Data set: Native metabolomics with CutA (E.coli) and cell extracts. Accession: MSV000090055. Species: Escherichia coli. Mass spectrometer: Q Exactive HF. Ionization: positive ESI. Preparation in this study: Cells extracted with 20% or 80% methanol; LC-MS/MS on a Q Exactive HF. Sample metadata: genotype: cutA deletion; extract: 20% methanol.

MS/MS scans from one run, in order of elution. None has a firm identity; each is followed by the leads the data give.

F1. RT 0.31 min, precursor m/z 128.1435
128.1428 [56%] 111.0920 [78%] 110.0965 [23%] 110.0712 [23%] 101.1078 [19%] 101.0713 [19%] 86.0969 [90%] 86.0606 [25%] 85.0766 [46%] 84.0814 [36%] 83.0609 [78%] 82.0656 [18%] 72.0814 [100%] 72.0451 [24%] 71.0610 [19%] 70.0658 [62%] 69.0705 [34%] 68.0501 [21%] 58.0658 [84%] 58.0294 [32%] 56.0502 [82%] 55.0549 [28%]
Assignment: Likely formula C8H17N ([M+H]+, ion C8H18N+).

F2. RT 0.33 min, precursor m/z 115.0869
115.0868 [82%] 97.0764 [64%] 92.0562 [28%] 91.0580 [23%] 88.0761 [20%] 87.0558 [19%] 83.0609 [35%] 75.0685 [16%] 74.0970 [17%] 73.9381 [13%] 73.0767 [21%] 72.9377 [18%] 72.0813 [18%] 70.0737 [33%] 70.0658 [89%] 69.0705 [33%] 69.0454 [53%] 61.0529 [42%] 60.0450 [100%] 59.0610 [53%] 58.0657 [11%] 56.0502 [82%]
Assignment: Precursor loses H2O to 97.0764, CH4O to 83.0609, CH3NO to 70.0658, C2H6O to 69.0454. Fragments with one fitting formula: 97.0764 C5H9N2+, 88.0761 C4H10NO+, 87.0558 C3H7N2O+, 83.0609 C4H7N2+, 73.0767 C3H9N2+, 72.0813 C4H10N+, 70.0658 C4H8N+, 69.0705 C5H9+, 69.0454 C3H5N2+, 60.0450 C2H6NO+, 59.0610 C2H7N2+, 58.0657 C3H8N+. Often a marker: 70.0658 (proline immonium); isomers are possible. No formula scored well. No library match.

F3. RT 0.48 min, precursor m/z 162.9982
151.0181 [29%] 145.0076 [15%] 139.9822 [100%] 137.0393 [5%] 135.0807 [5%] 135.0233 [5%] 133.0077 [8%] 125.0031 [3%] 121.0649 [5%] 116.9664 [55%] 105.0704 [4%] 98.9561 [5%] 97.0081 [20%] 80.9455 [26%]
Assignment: No formula scored well. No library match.

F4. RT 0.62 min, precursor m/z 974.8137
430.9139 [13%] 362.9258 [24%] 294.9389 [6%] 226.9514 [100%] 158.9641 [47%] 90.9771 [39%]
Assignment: Reads as salt cluster ion (C14H10O24F6Na13+). (p = 0.88)

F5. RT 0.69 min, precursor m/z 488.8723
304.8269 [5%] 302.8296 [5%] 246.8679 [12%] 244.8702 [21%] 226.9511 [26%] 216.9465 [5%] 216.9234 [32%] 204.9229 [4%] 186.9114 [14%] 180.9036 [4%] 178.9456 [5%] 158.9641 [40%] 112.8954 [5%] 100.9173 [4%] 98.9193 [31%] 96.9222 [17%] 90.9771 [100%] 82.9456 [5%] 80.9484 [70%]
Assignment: Reads as inorganic or metal-containing ion. (p = 0.80)

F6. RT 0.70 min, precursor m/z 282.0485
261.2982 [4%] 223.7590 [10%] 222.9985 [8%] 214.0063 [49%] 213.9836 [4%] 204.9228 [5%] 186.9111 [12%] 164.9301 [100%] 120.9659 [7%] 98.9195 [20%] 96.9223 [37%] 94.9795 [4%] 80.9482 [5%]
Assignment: Reads as inorganic or metal-containing ion. (p = 0.80)

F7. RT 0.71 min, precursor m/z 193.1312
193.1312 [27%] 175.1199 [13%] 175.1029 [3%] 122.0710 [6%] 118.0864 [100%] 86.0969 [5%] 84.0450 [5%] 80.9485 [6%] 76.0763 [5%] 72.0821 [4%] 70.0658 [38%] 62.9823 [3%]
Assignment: The ion is C9H18N2NaO+. This ion alone may not settle the call. Some main peaks are unassigned, so the spectrum may be mixed.

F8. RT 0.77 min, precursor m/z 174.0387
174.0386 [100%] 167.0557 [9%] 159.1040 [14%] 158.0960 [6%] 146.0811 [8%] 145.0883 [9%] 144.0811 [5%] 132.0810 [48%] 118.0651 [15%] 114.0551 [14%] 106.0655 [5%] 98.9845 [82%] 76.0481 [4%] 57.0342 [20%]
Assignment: Fragments with one fitting formula: 114.0551 C5H8NO2+. No formula scored well. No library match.

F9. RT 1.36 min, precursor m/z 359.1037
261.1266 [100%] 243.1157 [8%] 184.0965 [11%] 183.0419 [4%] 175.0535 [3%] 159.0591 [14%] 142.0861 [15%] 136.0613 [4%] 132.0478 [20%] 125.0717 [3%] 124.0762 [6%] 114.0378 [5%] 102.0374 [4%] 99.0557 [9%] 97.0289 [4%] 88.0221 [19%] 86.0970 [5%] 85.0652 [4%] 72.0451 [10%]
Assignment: [M+H]+ of C11H23N2O7PS, probably Phosphopantetheine, CC(C)(COP(=O)(O)O)C(O)C(=O)NCCC(=O)NCCS. Likely class: Organic phosphoric acids and derivatives. (p = 0.80).
Chance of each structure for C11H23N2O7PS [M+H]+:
- Phosphopantetheine, CC(C)(COP(=O)(O)O)C(O)C(=O)NCCC(=O)NCCS: 0.80
- other: 0.20
Assigned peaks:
- 72.0451 C3H6NO+
- 85.0652 C5H9O+
- 86.0970 C5H12N+
- 88.0221 C3H6NS+
- 99.0557 C4H7N2O+
- 114.0378 C5H8NS+
- 124.0762 C7H10NO+
- 132.0478 C5H10NOS+ from *CCC(=O)NCCS
- 142.0861 C7H12NO2+
- 159.0591 C6H11N2OS+
- 184.0965 C9H14NO3+
- 261.1266 C11H21N2O3S+ from *CC(C)(C)C(O)C(=O)NCCC(=O)NCCS

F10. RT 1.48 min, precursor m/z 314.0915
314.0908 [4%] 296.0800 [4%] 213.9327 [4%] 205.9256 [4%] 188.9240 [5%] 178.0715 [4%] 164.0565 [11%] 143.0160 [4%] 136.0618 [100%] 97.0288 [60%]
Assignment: [M+H]+ of C11H15N5O4S, probably 5'-Deoxy-5'-(methylsulfinyl)adenosine, C[S+]([O-])CC1OC(n2cnc3c(N)ncnc32)C(O)C1O. Likely class: 5'-deoxyribonucleosides. (p = 0.72).
Chance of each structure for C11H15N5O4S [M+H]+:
- 5'-Deoxy-5'-(methylsulfinyl)adenosine, C[S+]([O-])CC1OC(n2cnc3c(N)ncnc32)C(O)C1O: 0.72
- other: 0.28
Assigned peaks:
- 97.0288 C5H5O2+
- 136.0618 C5H6N5+ protonated adenine
- 164.0565 C6H6N5O+
- 314.0908 precursor

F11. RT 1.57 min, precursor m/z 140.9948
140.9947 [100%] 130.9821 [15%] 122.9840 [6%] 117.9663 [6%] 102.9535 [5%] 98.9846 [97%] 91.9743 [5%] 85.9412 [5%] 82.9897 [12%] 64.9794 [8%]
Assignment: Likely formula C2H5O5P ([M+H]+, ion C2H6O5P+). (p = 0.83).
Chance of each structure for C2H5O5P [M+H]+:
- (2-hydroxyacetyl)phosphonic acid, O=C(CO)P(=O)(O)O: 0.46
- Phosphonoacetate, O=C(O)CP(=O)(O)O: 0.25
- 2-dihydroxyphosphanyloxyacetic acid, O=C(O)COP(O)O: 0.03
- other: 0.26
Assigned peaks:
- 82.9897 H4O3P+ (loss of C2H2O2)
- 98.9846 H4O4P+ (loss of C2H2O)
- 122.9840 C2H4O4P+ (loss of H2O)
- 140.9947 precursor

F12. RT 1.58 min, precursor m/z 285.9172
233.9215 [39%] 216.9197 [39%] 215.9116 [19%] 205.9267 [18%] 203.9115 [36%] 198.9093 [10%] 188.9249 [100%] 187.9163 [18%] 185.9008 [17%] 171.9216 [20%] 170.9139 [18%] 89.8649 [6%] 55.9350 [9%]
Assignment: Reads as inorganic or metal-containing ion. (p = 0.80)

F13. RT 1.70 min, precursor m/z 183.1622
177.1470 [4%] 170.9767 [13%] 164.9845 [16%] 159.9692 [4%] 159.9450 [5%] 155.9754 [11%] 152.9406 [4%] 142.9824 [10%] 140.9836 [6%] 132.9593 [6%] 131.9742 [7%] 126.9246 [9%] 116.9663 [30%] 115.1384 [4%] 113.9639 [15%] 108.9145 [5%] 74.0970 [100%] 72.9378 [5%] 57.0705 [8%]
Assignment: Fragments with one fitting formula: 74.0970 C4H12N+. No formula scored well. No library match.

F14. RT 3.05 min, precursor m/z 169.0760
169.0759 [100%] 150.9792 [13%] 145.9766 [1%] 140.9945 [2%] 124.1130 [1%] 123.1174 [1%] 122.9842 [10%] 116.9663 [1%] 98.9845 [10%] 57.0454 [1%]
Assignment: Best ion formula, uncertain: C11H9N2+.

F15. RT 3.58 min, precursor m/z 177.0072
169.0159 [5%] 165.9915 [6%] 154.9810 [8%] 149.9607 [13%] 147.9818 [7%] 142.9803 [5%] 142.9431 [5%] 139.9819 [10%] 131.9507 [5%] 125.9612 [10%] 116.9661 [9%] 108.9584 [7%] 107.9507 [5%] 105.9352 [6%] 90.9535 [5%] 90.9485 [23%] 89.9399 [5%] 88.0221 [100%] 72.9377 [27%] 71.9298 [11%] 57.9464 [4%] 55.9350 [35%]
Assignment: Reads as inorganic or metal-containing ion. (p = 0.80)

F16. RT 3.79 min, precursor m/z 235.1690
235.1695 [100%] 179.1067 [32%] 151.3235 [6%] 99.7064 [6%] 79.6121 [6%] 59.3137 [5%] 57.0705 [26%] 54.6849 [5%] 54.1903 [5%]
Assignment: Tentatively 3,5-Ditert-butyl-4-hydroxybenzaldehyde, CC(C)(C)c1cc(C=O)cc(C(C)(C)C)c1O or a related isomer (C15H22O2, [M+H]+). (p = 0.59).
Chance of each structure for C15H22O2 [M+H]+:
- 3,5-Ditert-butyl-4-hydroxybenzaldehyde, CC(C)(C)c1cc(C=O)cc(C(C)(C)C)c1O: 0.44
- 3,5-Di-tert-butylsalicylaldehyde, CC(C)(C)c1cc(C=O)c(O)c(C(C)(C)C)c1: 0.06
- other: 0.50
Assigned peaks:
- 57.0705 C4H9+
- 179.1067 C11H15O2+ (loss of C4H8)
- 235.1695 precursor

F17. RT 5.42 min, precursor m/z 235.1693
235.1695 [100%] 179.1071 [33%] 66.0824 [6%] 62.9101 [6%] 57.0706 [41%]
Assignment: Likely formula C15H22O2 ([M+H]+, ion C15H23O2+). (p = 0.87).
Chance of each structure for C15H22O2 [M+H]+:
- 3,5-Ditert-butyl-4-hydroxybenzaldehyde, CC(C)(C)c1cc(C=O)cc(C(C)(C)C)c1O: 0.44
- 3,5-Di-tert-butylsalicylaldehyde, CC(C)(C)c1cc(C=O)c(O)c(C(C)(C)C)c1: 0.09
- 2-methylpropyl 4-tert-butylbenzoate, CC(C)COC(=O)c1ccc(C(C)(C)C)cc1: 0.04
- other: 0.43
Assigned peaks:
- 57.0706 C4H9+
- 179.1071 C11H15O2+ (loss of C4H8)
- 235.1695 precursor

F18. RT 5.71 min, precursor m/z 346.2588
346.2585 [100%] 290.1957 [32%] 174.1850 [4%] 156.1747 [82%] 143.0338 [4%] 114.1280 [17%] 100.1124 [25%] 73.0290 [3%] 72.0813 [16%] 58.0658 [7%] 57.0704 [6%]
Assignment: Likely formula C18H35NO5 ([M+H]+, ion C18H36NO5+). Likely class: Carboxylic acids and derivatives. (p = 0.87).
Assigned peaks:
- 57.0704 C4H9+
- 58.0658 C3H8N+
- 72.0813 C4H10N+
- 100.1124 C6H14N+
- 114.1280 C7H16N+
- 143.0338 C6H7O4+
- 156.1747 C10H22N+
- 174.1850 C10H24NO+
- 346.2585 precursor

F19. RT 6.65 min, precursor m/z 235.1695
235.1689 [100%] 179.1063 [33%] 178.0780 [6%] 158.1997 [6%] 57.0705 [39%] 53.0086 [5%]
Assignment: Likely formula C15H22O2 ([M+H]+, ion C15H23O2+). (p = 0.86).
Chance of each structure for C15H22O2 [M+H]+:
- 3,5-Ditert-butyl-4-hydroxybenzaldehyde, CC(C)(C)c1cc(C=O)cc(C(C)(C)C)c1O: 0.38
- 3,5-Di-tert-butylsalicylaldehyde, CC(C)(C)c1cc(C=O)c(O)c(C(C)(C)C)c1: 0.11
- other: 0.51
Assigned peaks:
- 57.0705 C4H9+
- 179.1063 C11H15O2+ (loss of C4H8)
- 235.1689 precursor

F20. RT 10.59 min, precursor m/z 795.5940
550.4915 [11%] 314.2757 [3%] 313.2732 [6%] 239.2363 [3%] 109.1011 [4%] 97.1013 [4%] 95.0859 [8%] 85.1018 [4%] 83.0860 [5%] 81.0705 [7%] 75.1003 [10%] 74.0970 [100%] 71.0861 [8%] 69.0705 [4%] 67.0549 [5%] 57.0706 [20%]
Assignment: Fragments with one fitting formula: 95.0859 C7H11+, 81.0705 C6H9+, 74.0970 C4H12N+, 71.0861 C5H11+. No formula scored well. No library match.

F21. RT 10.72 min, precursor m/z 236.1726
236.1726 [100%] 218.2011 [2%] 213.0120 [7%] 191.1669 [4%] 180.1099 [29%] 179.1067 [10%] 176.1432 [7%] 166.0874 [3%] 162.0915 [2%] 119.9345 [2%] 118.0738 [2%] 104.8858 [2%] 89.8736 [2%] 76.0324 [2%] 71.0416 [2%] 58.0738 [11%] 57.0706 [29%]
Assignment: The ion is C15H23O2+. What was isolated is the M+1 isotope of that ion.

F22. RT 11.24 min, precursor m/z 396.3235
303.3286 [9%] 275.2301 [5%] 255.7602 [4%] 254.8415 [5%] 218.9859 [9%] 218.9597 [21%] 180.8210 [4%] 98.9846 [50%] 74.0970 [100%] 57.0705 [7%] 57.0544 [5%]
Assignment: Fragments with one fitting formula: 74.0970 C4H12N+, 57.0705 C4H9+. No formula scored well. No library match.
